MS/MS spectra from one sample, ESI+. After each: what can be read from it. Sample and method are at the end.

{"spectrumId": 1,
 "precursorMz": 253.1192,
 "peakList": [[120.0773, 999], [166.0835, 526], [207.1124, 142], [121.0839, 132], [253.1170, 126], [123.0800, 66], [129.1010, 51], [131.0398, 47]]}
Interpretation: Fragments: 207.1124 C11H15N2O2+, 123.0800 C8H11O+. Tentatively Ser-phe, NC(CO)C(=O)NC(Cc1ccccc1)C(=O)O or a related isomer (C12H16N2O4, [M+H]+). Class: Carboxylic acids and derivatives. Elutes at 1.5 min.
Possible structures for C12H16N2O4 [M+H]+ (probability): Ser-phe, NC(CO)C(=O)NC(Cc1ccccc1)C(=O)O (67%); none of these (33%)

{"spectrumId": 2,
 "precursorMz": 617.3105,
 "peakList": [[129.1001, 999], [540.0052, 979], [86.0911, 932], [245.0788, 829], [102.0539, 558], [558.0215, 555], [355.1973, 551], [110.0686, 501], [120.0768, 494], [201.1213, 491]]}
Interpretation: Small ions: 102.0539 C4H8NO2+. Elutes at 3.6 min.

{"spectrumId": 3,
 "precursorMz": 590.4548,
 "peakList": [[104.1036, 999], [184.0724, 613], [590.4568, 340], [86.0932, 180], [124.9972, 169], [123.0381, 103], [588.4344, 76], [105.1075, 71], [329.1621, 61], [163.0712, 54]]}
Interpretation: The ion is C32H65NO6P+. This scan alone may not settle the call. Much of the strong signal is not assigned to this ion. Elutes at 9.9 min.

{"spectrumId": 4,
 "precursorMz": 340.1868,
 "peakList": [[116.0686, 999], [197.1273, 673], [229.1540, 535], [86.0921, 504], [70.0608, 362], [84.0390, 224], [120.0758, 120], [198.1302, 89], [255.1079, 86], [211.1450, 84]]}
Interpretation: The ion is C16H26N3O5+. This scan alone may not settle the call. Elutes at 3.7 min.

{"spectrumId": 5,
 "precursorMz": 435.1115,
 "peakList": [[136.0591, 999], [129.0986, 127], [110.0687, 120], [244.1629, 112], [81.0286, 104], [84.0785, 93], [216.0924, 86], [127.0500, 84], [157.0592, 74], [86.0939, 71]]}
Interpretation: Small ions: 127.0500 C5H7N2O2+. Elutes at 2.8 min.

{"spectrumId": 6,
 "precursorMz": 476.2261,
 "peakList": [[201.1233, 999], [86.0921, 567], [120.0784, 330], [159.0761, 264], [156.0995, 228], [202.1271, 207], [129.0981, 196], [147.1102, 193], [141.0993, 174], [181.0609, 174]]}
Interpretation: Small ions: 159.0761 C6H11N2O3+. Elutes at 3.3 min.

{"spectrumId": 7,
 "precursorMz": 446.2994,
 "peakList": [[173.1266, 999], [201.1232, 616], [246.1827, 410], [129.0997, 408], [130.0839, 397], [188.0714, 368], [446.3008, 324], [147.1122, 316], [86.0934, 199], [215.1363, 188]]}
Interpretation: Main product ions: 201.1232 C9H17N2O3+, 188.0714 C11H10NO2+. C20H40N5O6+; most likely C20H39N5O6 as [M+H]+. No structure assigned. Elutes at 1.6 min.
Possible structures for C20H39N5O6 [M+H]+ (probability): CC(C)C(NC(=O)C(N)C(C)O)C(=O)NC(C(=O)NC(CCCCN)C(=O)O)C(C)C (in silico) (6%); CCC(C)C(NC(=O)C(N)CO)C(=O)NC(C(=O)NC(CCCCN)C(=O)O)C(C)C (in silico) (4%); CC(C)CC(N)C(=O)NC(CO)C(=O)NC(C(=O)NC(CCCCN)C(=O)O)C(C)C (in silico) (4%); none of these (86%)

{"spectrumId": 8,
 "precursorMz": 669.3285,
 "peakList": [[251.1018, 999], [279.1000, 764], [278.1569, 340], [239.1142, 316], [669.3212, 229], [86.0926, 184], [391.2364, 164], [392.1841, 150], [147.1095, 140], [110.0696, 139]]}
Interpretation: Assigned ions: 278.1569 C16H24NOS+, 251.1018 C12H15N2O4+. Ion formula probably C30H49N6O9S+. Elutes at 3.3 min.
Possible structures for C30H48N6O9S [M+H]+ (probability): CCC(C)C(NC(=O)C(Cc1ccc(O)cc1)NC(=O)C(N)CC(=O)O)C(=O)NC(CCSC)C(=O)NC(CCCCN)C(=O)O (in silico) (12%); none of these (88%)

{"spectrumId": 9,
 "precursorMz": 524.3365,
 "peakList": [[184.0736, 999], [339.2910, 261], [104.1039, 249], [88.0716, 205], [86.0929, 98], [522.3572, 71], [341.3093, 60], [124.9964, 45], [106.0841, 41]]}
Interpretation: Fragments: 339.2910 C21H39O3+, 184.0736 C5H15NO4P+. Tentatively the lipid PC 17:0 (C25H50NO8P, [M+H]+). Elutes at 7.9 min.

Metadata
Source: Homo sapiens
Mass spectrometer: maXis
Clinical group: cystic fibrosis
Extract: ethyl acetate and methanol
Material: sputum
Method: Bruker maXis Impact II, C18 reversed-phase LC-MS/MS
Study: Longitudinal CF Sputum Samples
